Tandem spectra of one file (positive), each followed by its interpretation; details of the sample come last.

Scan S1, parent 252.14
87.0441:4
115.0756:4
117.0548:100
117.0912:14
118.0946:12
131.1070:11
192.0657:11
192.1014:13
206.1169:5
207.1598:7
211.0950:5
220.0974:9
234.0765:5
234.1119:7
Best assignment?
No confident formula. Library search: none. Retention 4.5 min.

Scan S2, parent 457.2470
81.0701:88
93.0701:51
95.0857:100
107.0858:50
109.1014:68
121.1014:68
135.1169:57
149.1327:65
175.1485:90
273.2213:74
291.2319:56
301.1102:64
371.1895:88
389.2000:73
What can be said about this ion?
Small ions: 149.1327 C11H17+, 135.1169 C10H15+, 121.1014 C9H13+, 109.1014 C8H13+, 107.0858 C8H11+, 95.0857 C7H11+, 93.0701 C7H9+, 81.0701 C6H9+. No confident formula. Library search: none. Retention 5.0 min.

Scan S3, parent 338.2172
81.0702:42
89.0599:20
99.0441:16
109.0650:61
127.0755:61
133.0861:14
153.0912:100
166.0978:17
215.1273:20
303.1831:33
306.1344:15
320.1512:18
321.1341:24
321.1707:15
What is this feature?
Small ions: 166.0978 C8H12N3O+, 133.0861 C6H13O3+, 127.0755 C7H11O2+, 109.0650 C7H9O+, 99.0441 C5H7O2+, 89.0599 C4H9O2+, 81.0702 C6H9+. Commonly read as 89.0599 (polyethylene glycol unit), though other structures fit. No confident formula. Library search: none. Retention 5.3 min.

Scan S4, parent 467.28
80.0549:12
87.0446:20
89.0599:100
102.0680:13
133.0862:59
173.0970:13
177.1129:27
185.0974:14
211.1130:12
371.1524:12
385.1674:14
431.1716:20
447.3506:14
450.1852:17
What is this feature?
Small ions: 133.0862 C6H13O3+, 89.0599 C4H9O2+, 87.0446 C4H7O2+. Commonly read as 133.0862 (polyethylene glycol unit), 89.0599 (polyethylene glycol unit), though other structures fit. No confident formula. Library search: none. Retention 5.1 min.

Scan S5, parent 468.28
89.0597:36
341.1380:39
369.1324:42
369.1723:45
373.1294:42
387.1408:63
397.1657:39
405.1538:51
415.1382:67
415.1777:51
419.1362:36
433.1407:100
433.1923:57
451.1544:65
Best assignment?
Small ions: 89.0597 C4H9O2+. Commonly read as 89.0597 (polyethylene glycol unit), though other structures fit. No confident formula. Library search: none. Retention 5.1 min.

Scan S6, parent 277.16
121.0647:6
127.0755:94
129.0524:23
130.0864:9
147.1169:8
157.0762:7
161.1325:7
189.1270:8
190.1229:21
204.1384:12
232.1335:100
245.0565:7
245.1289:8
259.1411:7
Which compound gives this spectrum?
Small ions: 130.0864 C6H12NO2+, 127.0755 C7H11O2+, 121.0647 C8H9O+. No confident formula. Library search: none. Retention 4.4 min.

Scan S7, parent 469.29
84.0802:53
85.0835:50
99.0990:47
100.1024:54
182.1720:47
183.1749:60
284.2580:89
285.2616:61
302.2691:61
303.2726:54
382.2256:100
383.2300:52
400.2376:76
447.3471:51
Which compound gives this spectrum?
No confident formula. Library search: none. Retention 5.1 min.

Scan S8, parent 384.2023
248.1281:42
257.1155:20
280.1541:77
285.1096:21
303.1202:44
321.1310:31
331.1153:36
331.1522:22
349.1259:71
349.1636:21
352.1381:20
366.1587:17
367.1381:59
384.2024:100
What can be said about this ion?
No confident formula. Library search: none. Retention 4.4 min.

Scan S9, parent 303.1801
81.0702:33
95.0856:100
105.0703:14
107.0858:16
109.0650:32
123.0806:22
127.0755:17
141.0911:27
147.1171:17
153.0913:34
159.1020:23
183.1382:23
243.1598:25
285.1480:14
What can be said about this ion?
Small ions: 159.1020 C8H15O3+, 153.0913 C9H13O2+, 141.0911 C8H13O2+, 127.0755 C7H11O2+, 123.0806 C8H11O+, 109.0650 C7H9O+, 107.0858 C8H11+, 105.0703 C8H9+, 95.0856 C7H11+, 81.0702 C6H9+. No confident formula. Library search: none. Retention 5.3 min.

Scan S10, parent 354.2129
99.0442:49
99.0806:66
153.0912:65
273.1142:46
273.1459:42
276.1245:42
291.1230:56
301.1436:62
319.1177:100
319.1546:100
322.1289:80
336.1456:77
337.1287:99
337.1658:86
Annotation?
Small ions: 99.0806 C6H11O+, 99.0442 C5H7O2+. No confident formula. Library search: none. Retention 4.9 min.

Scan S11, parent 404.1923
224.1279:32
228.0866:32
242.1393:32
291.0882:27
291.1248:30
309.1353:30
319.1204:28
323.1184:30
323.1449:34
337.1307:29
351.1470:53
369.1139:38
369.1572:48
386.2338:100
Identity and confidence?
No confident formula. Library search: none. Retention 4.8 min.

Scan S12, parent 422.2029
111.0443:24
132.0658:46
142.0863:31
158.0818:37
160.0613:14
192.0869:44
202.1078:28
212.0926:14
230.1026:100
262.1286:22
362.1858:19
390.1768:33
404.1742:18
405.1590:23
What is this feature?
Small ions: 158.0818 C7H12NO3+, 142.0863 C7H12NO2+, 132.0658 C5H10NO3+, 111.0443 C6H7O2+. No confident formula. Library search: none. Retention 4.6 min.

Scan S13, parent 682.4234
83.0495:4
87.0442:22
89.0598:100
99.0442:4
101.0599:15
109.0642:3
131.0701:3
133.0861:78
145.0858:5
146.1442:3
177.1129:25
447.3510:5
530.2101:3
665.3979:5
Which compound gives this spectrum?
Small ions: 133.0861 C6H13O3+, 101.0599 C5H9O2+, 89.0598 C4H9O2+, 87.0442 C4H7O2+. Commonly read as 133.0861 (polyethylene glycol unit), 89.0598 (polyethylene glycol unit), though other structures fit. No confident formula. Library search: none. Retention 4.5 min.

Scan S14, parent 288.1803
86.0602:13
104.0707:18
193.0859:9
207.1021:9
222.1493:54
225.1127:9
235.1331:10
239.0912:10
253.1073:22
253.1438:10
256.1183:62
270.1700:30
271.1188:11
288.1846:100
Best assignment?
Small ions: 104.0707 C4H10NO2+, 86.0602 C4H8NO+. No confident formula. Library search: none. Retention 4.7 min.

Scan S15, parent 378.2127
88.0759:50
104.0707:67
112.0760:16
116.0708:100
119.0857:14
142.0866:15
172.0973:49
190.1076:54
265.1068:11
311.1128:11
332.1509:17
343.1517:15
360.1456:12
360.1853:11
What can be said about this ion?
Small ions: 172.0973 C8H14NO3+, 142.0866 C7H12NO2+, 119.0857 C9H11+, 116.0708 C5H10NO2+, 112.0760 C6H10NO+, 104.0707 C4H10NO2+, 88.0759 C4H10NO+. No confident formula. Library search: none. Retention 5.2 min.

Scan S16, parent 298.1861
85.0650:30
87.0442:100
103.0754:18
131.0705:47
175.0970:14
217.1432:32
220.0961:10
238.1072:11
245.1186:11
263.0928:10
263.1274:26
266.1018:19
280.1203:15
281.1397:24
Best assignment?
Small ions: 103.0754 C5H11O2+, 87.0442 C4H7O2+, 85.0650 C5H9O+. No confident formula. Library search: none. Retention 4.9 min.

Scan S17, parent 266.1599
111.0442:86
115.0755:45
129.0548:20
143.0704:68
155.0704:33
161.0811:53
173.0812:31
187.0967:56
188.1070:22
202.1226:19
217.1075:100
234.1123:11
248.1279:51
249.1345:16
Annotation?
Small ions: 161.0811 C7H13O4+, 115.0755 C6H11O2+. No confident formula. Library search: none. Retention 4.8 min.

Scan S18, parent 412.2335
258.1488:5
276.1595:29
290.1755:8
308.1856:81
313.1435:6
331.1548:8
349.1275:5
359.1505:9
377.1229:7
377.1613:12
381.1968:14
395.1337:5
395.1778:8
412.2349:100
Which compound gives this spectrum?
No confident formula. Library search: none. Retention 5.0 min.

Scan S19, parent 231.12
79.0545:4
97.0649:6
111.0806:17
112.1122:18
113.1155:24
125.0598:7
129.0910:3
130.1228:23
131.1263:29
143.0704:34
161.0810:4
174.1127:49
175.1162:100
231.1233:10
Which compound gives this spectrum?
Small ions: 174.1127 C8H16NO3+, 112.1122 C7H14N+. No confident formula. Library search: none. Retention 4.7 min.

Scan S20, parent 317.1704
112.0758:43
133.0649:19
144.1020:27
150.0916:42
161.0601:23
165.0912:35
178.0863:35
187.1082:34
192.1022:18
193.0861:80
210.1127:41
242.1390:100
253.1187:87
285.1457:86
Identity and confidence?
Small ions: 150.0916 C9H12NO+, 144.1020 C7H14NO2+, 112.0758 C6H10NO+. No confident formula. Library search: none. Retention 5.4 min.

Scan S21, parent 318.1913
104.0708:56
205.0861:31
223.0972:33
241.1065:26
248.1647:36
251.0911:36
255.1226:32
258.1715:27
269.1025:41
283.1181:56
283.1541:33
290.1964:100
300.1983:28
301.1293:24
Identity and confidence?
Small ions: 104.0708 C4H10NO2+. No confident formula. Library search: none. Retention 5.2 min.

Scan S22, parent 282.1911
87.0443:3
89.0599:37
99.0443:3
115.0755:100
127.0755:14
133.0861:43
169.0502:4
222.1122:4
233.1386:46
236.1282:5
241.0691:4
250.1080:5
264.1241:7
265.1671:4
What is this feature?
Small ions: 133.0861 C6H13O3+, 89.0599 C4H9O2+. Commonly read as 133.0861 (polyethylene glycol unit), 89.0599 (polyethylene glycol unit), though other structures fit. No confident formula. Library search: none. Retention 5.0 min.

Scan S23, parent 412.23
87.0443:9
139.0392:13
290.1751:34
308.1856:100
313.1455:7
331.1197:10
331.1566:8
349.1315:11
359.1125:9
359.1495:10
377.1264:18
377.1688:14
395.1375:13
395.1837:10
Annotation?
Small ions: 139.0392 C7H7O3+, 87.0443 C4H7O2+. No confident formula. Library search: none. Retention 4.3 min.

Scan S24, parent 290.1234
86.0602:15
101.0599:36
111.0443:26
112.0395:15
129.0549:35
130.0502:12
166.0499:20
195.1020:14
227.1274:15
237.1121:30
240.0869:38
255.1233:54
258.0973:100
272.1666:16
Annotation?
Small ions: 130.0502 C5H8NO3+, 129.0549 C6H9O3+, 112.0395 C5H6NO2+, 111.0443 C6H7O2+, 101.0599 C5H9O2+, 86.0602 C4H8NO+. No confident formula. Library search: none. Retention 4.3 min.

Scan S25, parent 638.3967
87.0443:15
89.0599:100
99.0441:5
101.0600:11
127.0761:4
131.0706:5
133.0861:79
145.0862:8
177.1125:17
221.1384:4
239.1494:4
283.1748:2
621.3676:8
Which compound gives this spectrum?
Small ions: 145.0862 C7H13O3+, 133.0861 C6H13O3+, 101.0600 C5H9O2+, 89.0599 C4H9O2+, 87.0443 C4H7O2+. Commonly read as 133.0861 (polyethylene glycol unit), 89.0599 (polyethylene glycol unit), though other structures fit. No confident formula. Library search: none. Retention 4.4 min.

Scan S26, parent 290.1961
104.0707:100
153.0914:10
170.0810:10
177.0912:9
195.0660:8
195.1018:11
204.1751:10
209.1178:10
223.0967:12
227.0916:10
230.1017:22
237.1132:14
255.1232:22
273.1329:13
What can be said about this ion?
Small ions: 104.0707 C4H10NO2+. No confident formula. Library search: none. Retention 4.9 min.

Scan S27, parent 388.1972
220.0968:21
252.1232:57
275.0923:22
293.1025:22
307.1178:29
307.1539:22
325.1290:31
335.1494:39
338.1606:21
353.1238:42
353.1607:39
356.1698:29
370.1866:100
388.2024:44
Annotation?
No confident formula. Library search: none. Retention 5.1 min.

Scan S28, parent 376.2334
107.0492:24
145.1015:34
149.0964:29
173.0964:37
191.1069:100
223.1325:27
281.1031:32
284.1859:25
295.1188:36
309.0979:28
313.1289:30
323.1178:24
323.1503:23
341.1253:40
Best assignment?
Small ions: 149.0964 C10H13O+, 145.1015 C11H13+, 107.0492 C7H7O+. No confident formula. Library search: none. Retention 4.9 min.

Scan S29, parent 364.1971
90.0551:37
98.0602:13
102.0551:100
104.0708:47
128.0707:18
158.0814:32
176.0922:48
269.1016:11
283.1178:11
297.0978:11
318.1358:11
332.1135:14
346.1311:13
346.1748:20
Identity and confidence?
Small ions: 158.0814 C7H12NO3+, 128.0707 C6H10NO2+, 104.0708 C4H10NO2+, 102.0551 C4H8NO2+, 98.0602 C5H8NO+, 90.0551 C3H8NO2+. No confident formula. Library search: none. Retention 4.8 min.

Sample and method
Source given for the study: environmental samples
Acquired on: Q Exactive
Extract: solid-phase extraction (PPL)
Setting: coral reef, Moorea
Material: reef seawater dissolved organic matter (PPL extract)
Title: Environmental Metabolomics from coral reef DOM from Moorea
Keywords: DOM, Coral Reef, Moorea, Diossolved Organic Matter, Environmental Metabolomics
